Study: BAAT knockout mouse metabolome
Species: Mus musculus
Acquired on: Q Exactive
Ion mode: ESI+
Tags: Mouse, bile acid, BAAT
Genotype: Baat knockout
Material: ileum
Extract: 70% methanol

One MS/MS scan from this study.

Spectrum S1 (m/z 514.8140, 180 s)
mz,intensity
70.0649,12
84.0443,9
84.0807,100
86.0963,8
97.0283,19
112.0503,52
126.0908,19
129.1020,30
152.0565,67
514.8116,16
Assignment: Small ions: 129.1020 C6H13N2O+, 112.0503 C4H6N3O+, 97.0283 C5H5O2+, 86.0963 C5H12N+, 84.0807 C5H10N+, 84.0443 C4H6NO+, 70.0649 C4H8N+. Often a marker: 84.0807 (lysine or pipecolate immonium); isomers are possible.
